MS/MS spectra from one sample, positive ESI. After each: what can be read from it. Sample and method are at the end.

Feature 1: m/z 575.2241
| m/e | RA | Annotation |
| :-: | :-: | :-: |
| 201.127 | 4 |  |
| 233.073 | 3 |  |
| 261.109 | 51 | C13H18NaO4+ |
| 262.111 | 6 |  |
| 337.049 | 3 |  |
| 337.104 | 100 |  |
| 338.107 | 21 |  |
| 365.136 | 17 |  |
| 366.143 | 5 |  |
Result: Ion formula probably C31H36NaO9+. Estimated probability 0.60. Observed at 306 s.

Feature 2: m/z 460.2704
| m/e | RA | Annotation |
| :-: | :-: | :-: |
| 107.085 | 15 | C8H11+ |
| 119.084 | 100 | C9H11+ |
| 120.089 | 8 |  |
| 123.039 | 5 |  |
| 129.051 | 6 |  |
| 133.063 | 6 |  |
| 135.080 | 56 | C9H11O+ |
| 136.084 | 7 |  |
| 147.064 | 11 | C6H11O4+ |
| 215.022 | 6 |  |
| 281.142 | 7 |  |
| 457.314 | 9 |  |
Result: Ion formula probably C26H38NO6+. A better scan would help confirm this. Estimated probability 0.81. Observed at 347 s.

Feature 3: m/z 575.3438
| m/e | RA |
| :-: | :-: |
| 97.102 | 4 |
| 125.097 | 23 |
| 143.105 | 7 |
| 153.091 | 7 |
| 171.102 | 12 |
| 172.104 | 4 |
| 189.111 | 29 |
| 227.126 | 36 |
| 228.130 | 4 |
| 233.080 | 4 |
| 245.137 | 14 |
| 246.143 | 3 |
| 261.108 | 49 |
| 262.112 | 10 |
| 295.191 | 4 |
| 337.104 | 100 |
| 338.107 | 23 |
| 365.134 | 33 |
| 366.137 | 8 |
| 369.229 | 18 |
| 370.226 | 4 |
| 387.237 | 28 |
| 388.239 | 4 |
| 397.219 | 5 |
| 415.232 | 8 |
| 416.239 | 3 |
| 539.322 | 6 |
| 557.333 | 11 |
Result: Ion formula probably C29H51O11+. Some main peaks are unassigned, so the spectrum may be mixed. Observed at 343 s.

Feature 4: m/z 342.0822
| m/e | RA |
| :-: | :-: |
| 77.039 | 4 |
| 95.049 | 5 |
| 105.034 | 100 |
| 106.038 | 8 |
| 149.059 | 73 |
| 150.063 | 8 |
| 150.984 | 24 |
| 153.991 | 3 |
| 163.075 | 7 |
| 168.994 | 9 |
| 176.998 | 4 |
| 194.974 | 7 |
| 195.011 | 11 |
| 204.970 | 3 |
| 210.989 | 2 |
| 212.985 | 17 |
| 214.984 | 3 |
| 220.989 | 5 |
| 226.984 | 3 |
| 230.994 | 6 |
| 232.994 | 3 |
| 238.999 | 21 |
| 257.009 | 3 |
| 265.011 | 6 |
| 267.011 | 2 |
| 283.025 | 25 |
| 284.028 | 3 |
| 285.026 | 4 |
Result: Probably not a sample metabolite as such: calcium adduct ion, CaC17H19N2OCl+. Estimated probability 0.55. Observed at 361 s.

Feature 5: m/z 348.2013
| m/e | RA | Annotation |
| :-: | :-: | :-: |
| 105.033 | 9 | C7H5O+ |
| 113.059 | 100 | C6H9O2+ from *CCOC(=O)C(=C)C |
| 121.029 | 31 | C7H5O2+ |
| 121.081 | 4 |  |
| 149.060 | 44 | C9H9O2+ |
| 150.062 | 5 |  |
| 165.054 | 42 | C9H9O3+ |
| 166.060 | 6 |  |
Result: Likely Tetraethylene glycol dimethacrylate, C=C(C)C(=O)OCCOCCOCCOCCOC(=O)C(=C)C (C16H26O7, [M+NH4]+). Estimated probability 0.76. Observed at 310 s.
Chance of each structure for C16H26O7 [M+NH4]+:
  Tetraethylene glycol dimethacrylate, C=C(C)C(=O)OCCOCCOCCOCCOC(=O)C(=C)C 76%
  not listed 24%

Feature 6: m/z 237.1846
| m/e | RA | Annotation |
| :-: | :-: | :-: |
| 77.039 | 5 | C6H5+ |
| 91.057 | 5 |  |
| 95.048 | 10 | C6H7O+ |
| 105.034 | 100 | C7H5O+ |
| 109.101 | 5 | C8H13+ |
| 123.080 | 5 | C8H11O+ |
| 133.101 | 12 | C10H13+ |
| 151.111 | 15 | C10H15O+ loss of C5H10O |
| 163.075 | 21 |  |
Result: Likely formula C15H24O2 ([M+H]+, ion C15H25O2+). A better scan would help confirm this. Estimated probability 0.87. Observed at 319 s.

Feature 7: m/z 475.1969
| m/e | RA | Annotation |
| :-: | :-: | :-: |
| 105.035 | 15 | C7H5O+ |
| 149.023 | 6 | C8H5O3+ |
| 149.060 | 100 | C9H9O2+ |
| 150.062 | 9 |  |
| 163.075 | 29 | C10H11O2+ |
| 193.082 | 4 |  |
| 257.099 | 6 | C19H13O+ |
| 261.114 | 7 | C15H17O4+ |
| 355.167 | 7 |  |
| 361.115 | 6 |  |
Result: Likely formula C25H30O9 ([M+H]+, ion C25H31O9+). Likely class: Benzene and substituted derivatives. Another ion of the same compound would help confirm this. Estimated probability 0.86. Observed at 340 s.

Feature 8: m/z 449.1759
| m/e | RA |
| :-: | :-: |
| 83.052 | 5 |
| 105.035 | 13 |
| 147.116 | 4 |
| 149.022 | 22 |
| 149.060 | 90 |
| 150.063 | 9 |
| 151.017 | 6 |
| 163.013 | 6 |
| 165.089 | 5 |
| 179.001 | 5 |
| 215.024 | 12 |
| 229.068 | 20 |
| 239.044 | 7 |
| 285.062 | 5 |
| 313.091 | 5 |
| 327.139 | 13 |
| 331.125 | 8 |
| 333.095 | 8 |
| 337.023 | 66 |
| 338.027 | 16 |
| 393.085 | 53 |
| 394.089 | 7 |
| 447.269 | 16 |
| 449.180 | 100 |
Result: Ion formula probably C21H30NaO9+. A better scan would help confirm this. Observed at 310 s.

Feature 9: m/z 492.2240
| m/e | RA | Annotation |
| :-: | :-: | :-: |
| 105.035 | 39 | C7H5O+ |
| 125.095 | 9 | C8H13O+ |
| 129.053 | 26 |  |
| 149.025 | 32 | C8H5O3+ |
| 149.060 | 100 | C9H9O2+ |
| 163.074 | 64 | C10H11O2+ |
| 164.075 | 9 |  |
| 215.020 | 8 | C8H7O7+ |
| 233.078 | 37 |  |
| 261.111 | 16 | C15H17O4+ |
| 277.067 | 57 |  |
| 285.063 | 15 |  |
| 375.141 | 22 | C20H23O7+ |
| 381.095 | 28 |  |
| 489.288 | 8 |  |
| 490.322 | 13 |  |
Result: Likely formula C25H30O9 ([M+NH4]+, ion C25H34NO9+). Likely class: Benzene and substituted derivatives. Another ion of the same compound would help confirm this. Estimated probability 0.86. Observed at 342 s.

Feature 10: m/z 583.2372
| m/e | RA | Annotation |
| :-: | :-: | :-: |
| 95.047 | 3 | C4H8NaO+ |
| 141.068 | 4 |  |
| 143.086 | 20 | C11H11+ |
| 144.085 | 4 |  |
| 157.099 | 4 |  |
| 159.115 | 5 |  |
| 183.116 | 4 |  |
| 201.126 | 22 |  |
| 215.021 | 3 | C8H7O7+ |
| 223.107 | 4 |  |
| 261.145 | 5 | C14H22NaO3+ |
| 267.154 | 8 | C13H24NaO4+ |
| 283.131 | 7 |  |
| 337.104 | 5 |  |
| 343.151 | 15 | C18H24NaO5+ |
| 344.151 | 6 |  |
| 367.171 | 4 |  |
| 403.172 | 25 | C20H28NaO7+ |
| 404.172 | 6 |  |
| 463.195 | 49 |  |
| 464.199 | 12 |  |
| 523.217 | 74 | C24H36NaO11+ loss of C2H4O2 |
| 524.218 | 22 |  |
| 525.219 | 4 |  |
| 558.010 | 7 |  |
| 580.344 | 5 |  |
| 581.360 | 9 |  |
| 583.237 | 100 | C26H40NaO13+ precursor |
Result: Ion formula probably C26H40NaO13+. Estimated probability 0.58. Observed at 304 s.

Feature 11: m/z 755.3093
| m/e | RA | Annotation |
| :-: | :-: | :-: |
| 95.049 | 2 |  |
| 195.116 | 4 |  |
| 235.151 | 1 |  |
| 253.159 | 11 |  |
| 254.164 | 4 |  |
| 313.181 | 6 |  |
| 314.180 | 2 |  |
| 315.093 | 1 |  |
| 365.136 | 2 |  |
| 395.182 | 3 |  |
| 409.161 | 3 |  |
| 410.168 | 4 |  |
| 411.171 | 1 |  |
| 455.208 | 4 |  |
| 515.222 | 4 | C26H36NaO9+ |
| 516.238 | 3 |  |
| 575.246 | 9 | C28H40NaO11+ |
| 576.246 | 2 |  |
| 635.268 | 18 |  |
| 636.208 | 1 |  |
| 636.272 | 6 |  |
| 695.287 | 41 | C32H48NaO15+ loss of C2H4O2 |
| 696.291 | 17 |  |
| 697.299 | 2 | C32H50NaO15+ loss of C2H2O2 |
| 755.311 | 100 | C34H52NaO17+ precursor |
Result: Ion formula probably C34H52NaO17+. Estimated probability 0.67. Observed at 330 s.

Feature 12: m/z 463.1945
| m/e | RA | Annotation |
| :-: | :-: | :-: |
| 123.079 | 2 |  |
| 233.080 | 3 |  |
| 235.078 | 2 |  |
| 243.083 | 6 |  |
| 244.088 | 1 |  |
| 267.055 | 1 |  |
| 341.159 | 2 |  |
| 347.109 | 18 | C16H20NaO7+ |
| 348.117 | 3 |  |
| 461.246 | 2 |  |
| 463.194 | 100 | C22H32NaO9+ precursor |
Result: Ion formula probably C22H32NaO9+. Estimated probability 0.80. Observed at 322 s.

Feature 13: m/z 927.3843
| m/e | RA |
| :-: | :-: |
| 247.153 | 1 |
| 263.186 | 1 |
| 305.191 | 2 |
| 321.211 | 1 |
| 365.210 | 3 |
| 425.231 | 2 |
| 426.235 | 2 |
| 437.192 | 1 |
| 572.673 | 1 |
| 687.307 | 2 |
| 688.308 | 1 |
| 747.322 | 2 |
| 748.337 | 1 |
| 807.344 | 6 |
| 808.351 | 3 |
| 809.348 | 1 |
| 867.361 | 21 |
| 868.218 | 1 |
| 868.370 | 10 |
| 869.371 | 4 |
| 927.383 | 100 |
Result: Precursor loses C2H4O2 to 867.361, C6H12O6 to 747.322. Observed at 352 s.

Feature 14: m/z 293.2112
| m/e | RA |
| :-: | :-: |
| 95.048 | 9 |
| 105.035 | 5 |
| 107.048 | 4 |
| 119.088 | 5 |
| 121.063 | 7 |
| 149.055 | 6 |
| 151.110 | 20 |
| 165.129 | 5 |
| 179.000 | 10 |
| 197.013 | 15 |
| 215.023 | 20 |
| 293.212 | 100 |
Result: Ion formula C18H29O3+; adduct and structure open. A better scan would help confirm this. Observed at 374 s.

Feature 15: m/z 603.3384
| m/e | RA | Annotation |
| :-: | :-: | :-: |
| 97.103 | 6 | C7H13+ |
| 125.096 | 36 | C8H13O+ |
| 135.078 | 5 |  |
| 143.104 | 10 |  |
| 153.091 | 19 | C9H13O2+ |
| 171.101 | 27 | C9H15O3+ |
| 189.112 | 51 | C9H17O4+ |
| 227.127 | 100 | C12H19O4+ |
| 228.135 | 12 |  |
| 245.139 | 7 | C12H21O5+ |
| 261.111 | 22 | C15H17O4+ |
| 337.101 | 8 |  |
| 337.221 | 4 | C16H33O7+ |
| 365.136 | 75 |  |
| 366.144 | 20 |  |
| 367.145 | 6 |  |
| 379.210 | 20 | C21H31O6+ |
| 397.222 | 59 | C21H33O7+ |
| 398.227 | 11 |  |
| 409.063 | 6 |  |
| 415.232 | 73 | C21H35O8+ |
| 416.234 | 20 |  |
| 549.306 | 9 | C30H45O9+ loss of 3 H2O |
| 567.314 | 20 | C30H47O10+ loss of 2 H2O |
| 585.323 | 14 | C30H49O11+ loss of H2O |
| 586.319 | 6 |  |
| 589.258 | 6 |  |
| 601.355 | 5 |  |
Result: Ion formula probably C30H51O12+. Observed at 349 s.

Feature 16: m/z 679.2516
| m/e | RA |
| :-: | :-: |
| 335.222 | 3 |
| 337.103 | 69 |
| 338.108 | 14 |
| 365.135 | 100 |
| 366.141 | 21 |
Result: Tentative formulas, best first: C40H39O10+ 0.12. Observed at 334 s.

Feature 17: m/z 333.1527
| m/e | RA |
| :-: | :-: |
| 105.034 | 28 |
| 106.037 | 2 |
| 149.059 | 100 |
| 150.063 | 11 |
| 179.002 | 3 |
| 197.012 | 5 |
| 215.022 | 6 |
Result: Tentatively Diethylene glycol dibenzoate, O=C(OCCOCCOC(=O)c1ccccc1)c1ccccc1 (C18H18O5, [M+NH4]+). What was isolated is the M+1 isotope of that ion. Estimated probability 0.66. Observed at 359 s.

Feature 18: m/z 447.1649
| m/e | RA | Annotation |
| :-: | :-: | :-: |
| 105.034 | 23 | C7H5O+ |
| 121.028 | 3 |  |
| 149.022 | 25 | C8H5O3+ |
| 149.059 | 100 | C9H9O2+ |
| 150.021 | 3 |  |
| 150.063 | 7 |  |
| 163.074 | 5 | C10H11O2+ |
| 179.001 | 2 |  |
| 193.049 | 4 |  |
| 193.084 | 3 |  |
| 197.010 | 3 |  |
| 229.069 | 4 | C10H13O6+ |
| 233.078 | 3 |  |
| 285.064 | 2 |  |
| 327.144 | 4 | C16H23O7+ |
| 328.151 | 2 |  |
| 333.092 | 6 |  |
| 445.260 | 2 |  |
Result: Ion formula probably C23H27O9+. Estimated probability 0.90. Observed at 308 s.
Chance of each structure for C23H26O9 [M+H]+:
  O=C(OCCOCCOCCOCCOC(=O)c1ccccc1C(=O)O)c1ccccc1 (in silico) 13%
  O=C(OCCOCCOC(=O)c1ccccc1C(=O)OCCOCCO)c1ccccc1 (in silico) 6%
  not listed 81%

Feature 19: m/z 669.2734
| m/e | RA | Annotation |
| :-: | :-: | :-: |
| 95.049 | 3 | C6H7O+ |
| 169.101 | 6 |  |
| 185.133 | 2 |  |
| 227.141 | 23 |  |
| 228.144 | 8 |  |
| 287.165 | 13 |  |
| 309.154 | 3 | C13H25O8+ |
| 337.104 | 40 |  |
| 338.110 | 6 |  |
| 339.121 | 2 |  |
| 353.055 | 4 |  |
| 353.098 | 36 |  |
| 353.157 | 3 |  |
| 354.101 | 9 |  |
| 369.170 | 5 | C20H26NaO5+ |
| 409.167 | 5 |  |
| 429.190 | 11 | C22H30NaO7+ |
| 461.103 | 3 |  |
| 461.143 | 3 | C21H26NaO10+ |
| 489.208 | 19 | C24H34NaO9+ |
| 490.217 | 4 |  |
| 549.231 | 34 |  |
| 550.232 | 13 |  |
| 609.252 | 63 | C28H42NaO13+ loss of C2H4O2 |
| 610.255 | 23 |  |
| 611.255 | 5 |  |
| 622.027 | 12 |  |
| 669.271 | 100 | C30H46NaO15+ precursor |
Result: Ion formula probably C30H46NaO15+. Estimated probability 0.69. Observed at 317 s.

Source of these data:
Species: Homo sapiens
MS platform: maXis
Study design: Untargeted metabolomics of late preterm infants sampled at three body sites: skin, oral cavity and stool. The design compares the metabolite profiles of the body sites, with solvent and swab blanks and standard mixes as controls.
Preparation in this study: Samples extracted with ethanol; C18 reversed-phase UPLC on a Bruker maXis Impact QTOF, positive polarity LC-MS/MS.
Method: C18 RP-UPLC maXis Impact positive mode
Clinical group: healthy late preterm infant
Material: skin swab
